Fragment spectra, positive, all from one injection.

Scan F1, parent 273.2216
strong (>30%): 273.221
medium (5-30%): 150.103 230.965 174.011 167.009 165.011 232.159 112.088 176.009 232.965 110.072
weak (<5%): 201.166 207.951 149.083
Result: Tentative composition C19H29O+. This scan alone may not settle the call. It comes off at 418 s.

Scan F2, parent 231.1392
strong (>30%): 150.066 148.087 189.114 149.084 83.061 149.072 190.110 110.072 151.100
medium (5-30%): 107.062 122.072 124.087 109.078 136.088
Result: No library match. No confident formula. By mass alone: 110.072 C5H8N3+, 83.061 C4H7N2+. Often a marker: 110.072 (histidine immonium); isomers are possible. It comes off at 430 s.

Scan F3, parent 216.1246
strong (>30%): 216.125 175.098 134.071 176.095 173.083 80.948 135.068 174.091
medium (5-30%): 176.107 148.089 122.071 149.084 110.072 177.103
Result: Composition C11H14N5+; not identified further. This scan alone may not settle the call. It comes off at 428 s.

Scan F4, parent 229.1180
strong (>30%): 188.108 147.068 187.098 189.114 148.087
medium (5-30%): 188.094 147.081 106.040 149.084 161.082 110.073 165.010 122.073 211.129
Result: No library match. No confident formula. By mass alone: 161.082 C8H9N4+, 148.087 C8H10N3+, 106.040 C5H4N3+. It comes off at 424 s.

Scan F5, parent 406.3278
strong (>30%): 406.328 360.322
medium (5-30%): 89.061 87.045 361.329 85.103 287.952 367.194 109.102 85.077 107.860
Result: Tentative composition C23H45NNaO3+. This scan alone may not settle the call. It comes off at 423 s.

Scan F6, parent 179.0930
strong (>30%): 137.082 [C6H9N4+ (loss of C2H2O)]
medium (5-30%): 179.093 [C8H11N4O+ precursor] 95.061 [C5H7N2+ (loss of C3H4N2O)] 138.102 136.087 [C7H10N3+ (loss of HNCO)] 110.072 [C5H8N3+ (loss of C3H3NO)] 97.076 [C5H9N2+ (loss of C3H2N2O)] 116.972 139.098 112.087 [C5H10N3+ (loss of C3HNO)] 122.071 [C6H8N3+ (loss of C2H3NO)] 162.102 139.061 [C5H7N4O+ (loss of C3H4)] 111.092 [C6H11N2+ (loss of C2N2O)]
Result: C8H11N4O+; most likely C8H10N4O as [M+H]+. No structure assigned. Confidence 0.83. It comes off at 427 s.

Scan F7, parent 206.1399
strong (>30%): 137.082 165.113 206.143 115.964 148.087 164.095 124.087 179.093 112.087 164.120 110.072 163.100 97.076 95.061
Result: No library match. No confident formula. By mass alone: 165.113 C8H13N4+, 148.087 C8H10N3+, 137.082 C6H9N4+, 124.087 C6H10N3+, 110.072 C5H8N3+, 97.076 C5H9N2+, 95.061 C5H7N2+. Often a marker: 110.072 (histidine immonium); isomers are possible. It comes off at 416 s.

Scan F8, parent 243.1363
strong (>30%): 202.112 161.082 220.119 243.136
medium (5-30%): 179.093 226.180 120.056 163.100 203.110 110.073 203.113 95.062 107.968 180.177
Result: Composition C12H15N6+; not identified further. This ion alone may not settle the call. It comes off at 420 s.

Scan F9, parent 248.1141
strong (>30%): 161.082 [C8H9N4+ (loss of C3H5NO2)] 179.093 [C8H11N4O+ (loss of C3H3NO)] 137.082 [C6H9N4+] 124.089
medium (5-30%): 220.120 [C10H14N5O+ (loss of CO)] 202.112 148.089 165.080 97.078 122.073 110.073 207.091 111.093 112.089
Result: Tentative composition C11H14N5O2+. Confidence 0.61. It comes off at 418 s.

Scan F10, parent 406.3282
strong (>30%): 406.329 [C23H45NNaO3+ precursor] 360.324 [C22H43NNaO+ (loss of CH2O2)]
medium (5-30%): 361.335 87.045 [C4H7O2+] 89.061 390.748 392.798 155.155
Result: Tentative composition C23H45NNaO3+. This scan alone may not settle the call. Confidence 0.79. It comes off at 429 s.

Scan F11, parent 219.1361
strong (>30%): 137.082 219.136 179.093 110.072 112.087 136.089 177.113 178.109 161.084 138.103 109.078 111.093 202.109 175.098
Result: Tentative composition C10H15N6+. This scan alone may not settle the call. It comes off at 430 s.

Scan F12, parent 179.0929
strong (>30%): 137.082 [C6H9N4+ (loss of C2H2O)]
medium (5-30%): 95.061 [C5H7N2+ (loss of C3H4N2O)] 179.093 [C8H11N4O+ precursor] 138.102 136.087 [C7H10N3+ (loss of HNCO)] 110.072 [C5H8N3+ (loss of C3H3NO)] 112.087 [C5H10N3+ (loss of C3HNO)] 116.972 139.098 97.076 [C5H9N2+ (loss of C3H2N2O)] 122.071 [C6H8N3+ (loss of C2H3NO)] 139.061 [C5H7N4O+ (loss of C3H4)] 111.092 [C6H11N2+ (loss of C2N2O)] 162.102
Result: C8H11N4O+; most likely C8H10N4O as [M+H]+. No structure assigned. Confidence 0.83. It comes off at 416 s.

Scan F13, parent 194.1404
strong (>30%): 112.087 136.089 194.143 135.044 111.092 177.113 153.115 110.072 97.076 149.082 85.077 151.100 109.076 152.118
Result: Composition C9H16N5+; not identified further. It comes off at 422 s.

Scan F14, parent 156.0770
strong (>30%): 110.072 [C5H8N3+ (loss of CH2O2)]
medium (5-30%): 114.103 97.076 [C5H9N2+ (loss of CHNO2)] 87.056 [C3H7N2O+ (loss of C3H3NO)] 111.092 98.097 112.087 [C5H10N3+ (loss of CO2)] 138.104 139.123 111.076 140.120 85.077 [C4H9N2+ (loss of C2HNO2)] 87.092
weak (<5%): 113.107
Result: Tentatively histidine, NC(Cc1c[nH]cn1)C(=O)O (C6H9N3O2, [M+H]+). Confidence 0.54. It comes off at 427 s.
Candidates for C6H9N3O2 [M+H]+, with the chance of each: histidine, NC(Cc1c[nH]cn1)C(=O)O (0.54); other (0.46)

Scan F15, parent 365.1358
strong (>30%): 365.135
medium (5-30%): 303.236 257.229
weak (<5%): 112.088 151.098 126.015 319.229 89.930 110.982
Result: Tentative composition C20H22NaO5+. This scan alone may not settle the call. It comes off at 428 s.

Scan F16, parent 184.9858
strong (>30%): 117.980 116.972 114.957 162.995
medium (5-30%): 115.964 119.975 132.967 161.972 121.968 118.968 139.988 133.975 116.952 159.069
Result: Likely inorganic or metal-containing ion. Confidence 0.80. It comes off at 429 s.

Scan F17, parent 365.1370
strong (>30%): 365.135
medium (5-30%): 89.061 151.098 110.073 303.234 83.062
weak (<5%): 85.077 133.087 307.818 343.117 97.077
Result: Tentative composition C20H22NaO5+. This scan alone may not settle the call. It comes off at 421 s.

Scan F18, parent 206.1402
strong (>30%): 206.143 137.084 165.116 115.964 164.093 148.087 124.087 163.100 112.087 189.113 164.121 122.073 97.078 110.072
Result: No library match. No confident formula. Losses from the precursor: NH3 to 189.113, C3H6 to 164.093. By mass alone: 164.093 C7H10N5+, 148.087 C8H10N3+, 124.087 C6H10N3+, 112.087 C5H10N3+. It comes off at 422 s.

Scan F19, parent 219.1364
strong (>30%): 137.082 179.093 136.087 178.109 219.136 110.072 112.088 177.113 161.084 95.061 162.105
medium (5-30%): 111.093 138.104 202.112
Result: Possibly a dimer of the ion at 110.072. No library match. No confident formula. By mass alone: 137.082 C6H9N4+, 136.087 C7H10N3+, 110.072 C5H8N3+. Often a marker: 110.072 (histidine immonium); isomers are possible. It comes off at 421 s.

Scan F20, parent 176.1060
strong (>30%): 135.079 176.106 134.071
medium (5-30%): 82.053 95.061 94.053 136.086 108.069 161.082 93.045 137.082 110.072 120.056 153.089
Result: Tentative composition C11H14NO+. This scan alone may not settle the call. It comes off at 419 s.

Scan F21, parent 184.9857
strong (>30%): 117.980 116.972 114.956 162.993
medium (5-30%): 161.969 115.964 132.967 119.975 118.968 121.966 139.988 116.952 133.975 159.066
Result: Likely inorganic or metal-containing ion. Confidence 0.80. It comes off at 423 s.

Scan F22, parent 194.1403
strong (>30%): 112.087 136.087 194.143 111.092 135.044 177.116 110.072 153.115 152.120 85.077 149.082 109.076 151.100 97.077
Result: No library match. Tentative formulas, best first: C9H16N5+, score 0.79. If right, neutral C9H15N5, [M+H]+. Assuming C9H16N5+: main product ions: 149.082 C7H9N4+, 136.087 C7H10N3+, 112.087 C5H10N3+, 111.092 C6H11N2+, 110.072 C5H8N3+, 109.076 C6H9N2+, 97.077 C5H9N2+, 85.077 C4H9N2+. Losses from the precursor: C2H7N to 149.082. It comes off at 416 s.

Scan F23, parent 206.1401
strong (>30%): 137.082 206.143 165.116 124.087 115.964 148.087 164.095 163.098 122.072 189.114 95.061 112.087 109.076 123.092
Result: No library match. No confident formula. Losses from the precursor: NH3 to 189.114. By mass alone: 148.087 C8H10N3+, 137.082 C6H9N4+, 124.087 C6H10N3+, 122.072 C6H8N3+, 112.087 C5H10N3+, 109.076 C6H9N2+, 95.061 C5H7N2+. It comes off at 427 s.

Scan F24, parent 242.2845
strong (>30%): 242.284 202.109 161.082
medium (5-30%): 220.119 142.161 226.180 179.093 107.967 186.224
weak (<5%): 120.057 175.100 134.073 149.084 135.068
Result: Tentative composition C16H36N+. Much of the strong signal is not assigned to this ion. It comes off at 426 s.

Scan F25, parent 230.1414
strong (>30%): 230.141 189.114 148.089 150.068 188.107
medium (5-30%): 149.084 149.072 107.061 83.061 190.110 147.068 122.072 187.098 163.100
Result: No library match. No confident formula. By mass alone: 122.072 C6H8N3+, 107.061 C6H7N2+, 83.061 C4H7N2+. It comes off at 430 s.

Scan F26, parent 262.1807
strong (>30%): 262.180 [C16H24NO2+ precursor]
medium (5-30%): 112.088 138.104 178.110 245.156 110.073 97.077 149.084 [C9H11NO+•] 136.088 [C9H12O+•] 111.093
weak (<5%): 124.089 177.116 85.077 176.095
Result: Tentative composition C16H24NO2+. Confidence 0.77. It comes off at 424 s.

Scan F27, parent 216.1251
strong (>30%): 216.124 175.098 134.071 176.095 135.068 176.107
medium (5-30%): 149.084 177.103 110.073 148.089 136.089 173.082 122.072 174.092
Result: Tentative composition C11H14N5+. This scan alone may not settle the call. Much of the strong signal is not assigned to this ion. It comes off at 417 s.

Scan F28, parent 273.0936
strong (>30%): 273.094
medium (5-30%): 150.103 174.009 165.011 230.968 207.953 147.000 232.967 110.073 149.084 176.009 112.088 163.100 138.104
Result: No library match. No confident formula. It comes off at 419 s.

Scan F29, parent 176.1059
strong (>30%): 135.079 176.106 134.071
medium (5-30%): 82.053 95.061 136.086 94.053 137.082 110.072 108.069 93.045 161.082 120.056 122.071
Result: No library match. No confident formula. By mass alone: 137.082 C6H9N4+, 134.071 C7H8N3+, 122.071 C6H8N3+, 120.056 C6H6N3+, 110.072 C5H8N3+. It comes off at 424 s.

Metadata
Listed for the study as a whole: Homo sapiens, environmental samples
Acquired on: Orbitrap (Q-Exactive)
Preparation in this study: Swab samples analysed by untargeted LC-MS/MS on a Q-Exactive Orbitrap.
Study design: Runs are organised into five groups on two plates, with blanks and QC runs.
Material: swab
Accession: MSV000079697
